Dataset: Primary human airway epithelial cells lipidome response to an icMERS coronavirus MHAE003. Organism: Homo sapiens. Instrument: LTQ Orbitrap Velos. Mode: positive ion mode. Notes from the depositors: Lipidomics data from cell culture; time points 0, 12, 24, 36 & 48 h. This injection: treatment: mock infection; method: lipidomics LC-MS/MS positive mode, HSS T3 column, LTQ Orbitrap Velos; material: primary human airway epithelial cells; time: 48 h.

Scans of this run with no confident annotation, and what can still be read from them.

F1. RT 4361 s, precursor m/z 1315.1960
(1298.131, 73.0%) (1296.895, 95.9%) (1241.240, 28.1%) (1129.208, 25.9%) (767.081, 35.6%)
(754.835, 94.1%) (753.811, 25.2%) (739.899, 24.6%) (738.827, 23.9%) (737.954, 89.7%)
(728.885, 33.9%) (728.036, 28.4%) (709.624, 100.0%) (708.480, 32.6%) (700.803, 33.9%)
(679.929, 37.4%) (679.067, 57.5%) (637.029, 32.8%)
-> Tentative composition C90H156NO4+. Another ion of the same compound would help confirm this. Some main peaks are unassigned, so the spectrum may be mixed.

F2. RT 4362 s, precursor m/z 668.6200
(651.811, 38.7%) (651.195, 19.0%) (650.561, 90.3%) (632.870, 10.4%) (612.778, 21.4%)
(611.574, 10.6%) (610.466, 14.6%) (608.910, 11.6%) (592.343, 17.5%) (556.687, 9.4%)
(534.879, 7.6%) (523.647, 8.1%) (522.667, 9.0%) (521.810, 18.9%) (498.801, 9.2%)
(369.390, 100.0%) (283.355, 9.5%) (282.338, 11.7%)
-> Tentative composition C41H82NO5+. This scan alone may not settle the call.

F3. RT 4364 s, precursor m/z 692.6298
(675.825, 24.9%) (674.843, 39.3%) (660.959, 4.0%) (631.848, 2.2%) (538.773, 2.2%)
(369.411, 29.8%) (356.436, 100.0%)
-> Ion formula C47H82NO2+; adduct and structure open. This scan alone may not settle the call.

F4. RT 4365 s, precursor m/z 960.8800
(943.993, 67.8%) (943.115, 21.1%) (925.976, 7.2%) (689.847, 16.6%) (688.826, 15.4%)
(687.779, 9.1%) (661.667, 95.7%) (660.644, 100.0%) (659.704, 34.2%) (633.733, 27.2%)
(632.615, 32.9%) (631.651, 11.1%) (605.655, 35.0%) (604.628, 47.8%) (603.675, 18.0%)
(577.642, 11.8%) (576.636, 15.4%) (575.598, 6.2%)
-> Tentative composition C61H116NO6+. The selected precursor is its M+2 isotope peak.

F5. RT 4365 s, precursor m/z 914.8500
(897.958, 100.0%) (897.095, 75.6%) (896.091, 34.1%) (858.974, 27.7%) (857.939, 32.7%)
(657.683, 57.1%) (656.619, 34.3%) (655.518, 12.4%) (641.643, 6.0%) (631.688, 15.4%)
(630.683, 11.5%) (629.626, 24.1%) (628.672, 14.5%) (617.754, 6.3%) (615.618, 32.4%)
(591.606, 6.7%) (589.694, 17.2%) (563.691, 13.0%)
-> Tentative composition C59H112NO5+. This scan alone may not settle the call.

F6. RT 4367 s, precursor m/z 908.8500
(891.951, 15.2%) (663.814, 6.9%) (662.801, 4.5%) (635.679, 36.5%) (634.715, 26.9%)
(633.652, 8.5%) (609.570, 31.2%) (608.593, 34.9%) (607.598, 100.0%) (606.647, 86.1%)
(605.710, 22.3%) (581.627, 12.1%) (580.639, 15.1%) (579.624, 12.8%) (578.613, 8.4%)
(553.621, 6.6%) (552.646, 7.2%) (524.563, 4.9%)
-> Tentative composition C57H112NO6+. The selected precursor is its M+2 isotope peak.

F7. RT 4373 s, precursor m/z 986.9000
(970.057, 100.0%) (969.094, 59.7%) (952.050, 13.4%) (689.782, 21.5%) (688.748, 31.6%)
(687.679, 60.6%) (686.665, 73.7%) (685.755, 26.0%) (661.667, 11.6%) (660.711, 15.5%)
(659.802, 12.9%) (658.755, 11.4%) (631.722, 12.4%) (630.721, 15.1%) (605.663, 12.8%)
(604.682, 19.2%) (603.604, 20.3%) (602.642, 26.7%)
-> Tentative composition C63H120NO6+. This scan alone may not settle the call.

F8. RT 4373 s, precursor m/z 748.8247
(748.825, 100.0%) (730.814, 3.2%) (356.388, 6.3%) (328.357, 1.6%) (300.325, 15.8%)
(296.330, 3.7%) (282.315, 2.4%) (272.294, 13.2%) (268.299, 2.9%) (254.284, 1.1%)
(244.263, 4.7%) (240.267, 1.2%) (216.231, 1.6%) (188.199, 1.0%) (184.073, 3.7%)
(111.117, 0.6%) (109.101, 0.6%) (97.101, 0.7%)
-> Ranked ion formulas (unconfirmed): C51H106NO+, score 0.89. Assuming C51H106NO+: fragment formulas: 730.814 C51H104N+, 356.388 C23H50NO+, 328.357 C21H46NO+, 300.325 C19H42NO+, 296.330 C20H42N+, 282.315 C19H40N+, 272.294 C17H38NO+, 268.299 C18H38N+, 254.284 C17H36N+, 244.263 C15H34NO+, 240.267 C16H34N+, 216.231 C13H30NO+, 188.199 C11H26NO+, 109.101 C8H13+, 97.101 C7H13+. Mass differences fit H2O to 730.814.

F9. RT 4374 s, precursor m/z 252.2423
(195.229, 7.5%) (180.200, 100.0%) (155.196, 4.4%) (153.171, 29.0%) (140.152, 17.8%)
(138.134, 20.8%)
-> Ion formula C15H30N3+; adduct and structure open. This scan alone may not settle the call. Some main peaks are unassigned, so the spectrum may be mixed.

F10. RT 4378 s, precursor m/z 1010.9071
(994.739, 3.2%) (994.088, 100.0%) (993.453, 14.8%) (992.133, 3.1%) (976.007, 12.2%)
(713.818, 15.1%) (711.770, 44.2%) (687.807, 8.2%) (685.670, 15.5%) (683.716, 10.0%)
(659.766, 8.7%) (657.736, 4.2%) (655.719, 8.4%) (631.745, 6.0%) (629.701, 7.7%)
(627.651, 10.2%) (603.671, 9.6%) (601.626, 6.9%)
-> Tentative composition C65H120NO6+. Some main peaks are unassigned, so the spectrum may be mixed.

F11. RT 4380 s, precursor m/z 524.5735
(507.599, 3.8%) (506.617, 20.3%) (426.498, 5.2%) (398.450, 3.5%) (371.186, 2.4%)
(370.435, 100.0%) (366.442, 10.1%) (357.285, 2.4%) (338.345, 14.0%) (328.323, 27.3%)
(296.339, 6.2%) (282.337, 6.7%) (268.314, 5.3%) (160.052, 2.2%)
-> Ion formula C35H74NO+; adduct and structure open. This scan alone may not settle the call.

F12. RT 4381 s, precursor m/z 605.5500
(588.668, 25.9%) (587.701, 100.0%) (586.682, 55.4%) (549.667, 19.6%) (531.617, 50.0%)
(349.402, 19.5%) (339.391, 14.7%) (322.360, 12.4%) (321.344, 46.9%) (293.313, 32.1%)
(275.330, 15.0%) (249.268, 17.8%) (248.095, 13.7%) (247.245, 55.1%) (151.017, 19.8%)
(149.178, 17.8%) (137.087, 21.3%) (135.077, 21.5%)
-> Tentative composition C39H73O4+. This scan alone may not settle the call.

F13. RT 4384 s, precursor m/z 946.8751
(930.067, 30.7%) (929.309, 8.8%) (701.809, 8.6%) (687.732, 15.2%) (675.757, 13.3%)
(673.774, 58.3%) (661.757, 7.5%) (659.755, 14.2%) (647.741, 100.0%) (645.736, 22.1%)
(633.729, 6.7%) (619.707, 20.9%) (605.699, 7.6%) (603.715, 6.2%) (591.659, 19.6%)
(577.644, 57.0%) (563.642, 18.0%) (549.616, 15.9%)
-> Tentative composition C60H116NO6+.

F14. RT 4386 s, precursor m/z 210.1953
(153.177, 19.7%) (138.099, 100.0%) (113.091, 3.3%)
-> Ion formula C12H24N3+; adduct and structure open. This scan alone may not settle the call. Some main peaks are unassigned, so the spectrum may be mixed.

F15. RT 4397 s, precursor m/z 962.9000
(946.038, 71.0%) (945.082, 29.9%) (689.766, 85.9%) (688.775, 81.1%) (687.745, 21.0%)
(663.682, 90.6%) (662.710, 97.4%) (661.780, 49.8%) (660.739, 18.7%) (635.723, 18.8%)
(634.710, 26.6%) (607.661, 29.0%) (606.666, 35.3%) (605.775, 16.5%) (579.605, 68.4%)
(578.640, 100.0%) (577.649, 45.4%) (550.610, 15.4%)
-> Tentative composition C61H118NO6+. The selected precursor is its M+2 isotope peak.

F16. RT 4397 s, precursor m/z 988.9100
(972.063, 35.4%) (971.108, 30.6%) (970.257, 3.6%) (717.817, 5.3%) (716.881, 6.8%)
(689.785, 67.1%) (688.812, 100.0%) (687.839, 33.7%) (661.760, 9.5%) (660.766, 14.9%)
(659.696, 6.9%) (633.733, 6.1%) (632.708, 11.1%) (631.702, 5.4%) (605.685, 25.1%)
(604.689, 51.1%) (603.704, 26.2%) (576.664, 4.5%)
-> Tentative composition C63H120NO6+. The selected precursor is its M+2 isotope peak.

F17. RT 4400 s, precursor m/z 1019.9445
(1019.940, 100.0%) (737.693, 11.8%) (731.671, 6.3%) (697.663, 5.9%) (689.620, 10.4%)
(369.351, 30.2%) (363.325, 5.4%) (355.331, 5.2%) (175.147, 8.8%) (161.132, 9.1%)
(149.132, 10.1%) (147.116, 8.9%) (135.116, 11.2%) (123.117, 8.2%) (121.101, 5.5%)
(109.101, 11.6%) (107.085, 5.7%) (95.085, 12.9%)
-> Fragments with one fitting formula: 161.132 C12H17+, 149.132 C11H17+, 147.116 C11H15+, 135.116 C10H15+, 123.117 C9H15+, 121.101 C9H13+, 109.101 C8H13+, 107.085 C8H11+, 95.085 C7H11+.

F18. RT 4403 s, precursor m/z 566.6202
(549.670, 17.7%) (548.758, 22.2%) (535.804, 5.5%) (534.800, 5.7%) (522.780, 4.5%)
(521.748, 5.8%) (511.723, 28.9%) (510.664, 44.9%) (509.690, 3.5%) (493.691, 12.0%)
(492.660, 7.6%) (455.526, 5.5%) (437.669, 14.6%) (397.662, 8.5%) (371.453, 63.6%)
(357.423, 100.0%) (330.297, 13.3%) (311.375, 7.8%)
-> Ion formula C38H80NO+; adduct and structure open. This scan alone may not settle the call.

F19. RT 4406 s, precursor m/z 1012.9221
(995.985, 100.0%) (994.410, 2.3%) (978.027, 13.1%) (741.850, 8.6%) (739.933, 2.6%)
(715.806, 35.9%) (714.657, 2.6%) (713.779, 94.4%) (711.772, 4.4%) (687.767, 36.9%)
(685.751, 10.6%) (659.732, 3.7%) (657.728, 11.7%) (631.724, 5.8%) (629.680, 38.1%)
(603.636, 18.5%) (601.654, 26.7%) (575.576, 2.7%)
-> Tentative composition C65H122NO6+.
Peaks: 715.806 C51H103+; 711.772 C51H99+; 657.728 C47H93+

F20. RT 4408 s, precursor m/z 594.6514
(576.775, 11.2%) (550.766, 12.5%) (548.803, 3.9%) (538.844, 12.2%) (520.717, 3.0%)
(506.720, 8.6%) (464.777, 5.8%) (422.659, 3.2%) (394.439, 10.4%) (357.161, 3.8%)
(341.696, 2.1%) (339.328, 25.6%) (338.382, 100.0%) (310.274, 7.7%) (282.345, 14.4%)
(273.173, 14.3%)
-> Ion formula C40H84NO+; adduct and structure open. This scan alone may not settle the call.

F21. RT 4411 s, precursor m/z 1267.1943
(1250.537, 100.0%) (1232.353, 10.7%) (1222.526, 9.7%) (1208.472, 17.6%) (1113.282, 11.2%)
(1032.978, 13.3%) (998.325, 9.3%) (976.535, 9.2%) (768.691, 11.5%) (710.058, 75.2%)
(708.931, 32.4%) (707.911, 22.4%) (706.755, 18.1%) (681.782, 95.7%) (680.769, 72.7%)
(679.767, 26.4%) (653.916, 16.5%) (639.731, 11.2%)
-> Tentative composition C86H156NO4+. Another ion of the same compound would help confirm this. Some main peaks are unassigned, so the spectrum may be mixed.

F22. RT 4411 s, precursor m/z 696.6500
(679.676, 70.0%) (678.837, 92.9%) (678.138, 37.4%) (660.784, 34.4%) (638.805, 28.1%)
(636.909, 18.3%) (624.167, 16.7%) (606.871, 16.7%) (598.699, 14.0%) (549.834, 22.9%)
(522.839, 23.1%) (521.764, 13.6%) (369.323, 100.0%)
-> Tentative composition C43H86NO5+. This scan alone may not settle the call.

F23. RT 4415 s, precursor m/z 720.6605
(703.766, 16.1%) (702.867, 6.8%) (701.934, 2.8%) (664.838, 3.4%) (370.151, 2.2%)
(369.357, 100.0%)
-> Tentative composition C49H86NO2+. This scan alone may not settle the call.

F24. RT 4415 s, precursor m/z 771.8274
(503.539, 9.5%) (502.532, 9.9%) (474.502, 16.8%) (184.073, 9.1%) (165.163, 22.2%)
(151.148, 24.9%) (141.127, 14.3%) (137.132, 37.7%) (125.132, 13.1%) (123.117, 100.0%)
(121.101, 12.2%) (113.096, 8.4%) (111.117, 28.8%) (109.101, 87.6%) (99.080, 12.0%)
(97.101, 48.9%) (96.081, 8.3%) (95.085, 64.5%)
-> Fragments with one fitting formula: 165.163 C12H21+, 151.148 C11H19+, 137.132 C10H17+, 125.132 C9H17+, 123.117 C9H15+, 121.101 C9H13+, 111.117 C8H15+, 109.101 C8H13+, 97.101 C7H13+, 96.081 C6H10N+, 95.085 C7H11+.

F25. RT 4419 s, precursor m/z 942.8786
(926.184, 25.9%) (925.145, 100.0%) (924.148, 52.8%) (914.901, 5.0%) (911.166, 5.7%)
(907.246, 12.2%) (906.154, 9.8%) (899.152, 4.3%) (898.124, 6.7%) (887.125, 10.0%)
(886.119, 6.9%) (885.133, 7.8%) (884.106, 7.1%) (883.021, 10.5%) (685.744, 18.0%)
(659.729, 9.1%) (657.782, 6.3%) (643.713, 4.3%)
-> Tentative composition C61H116NO5+. This scan alone may not settle the call.
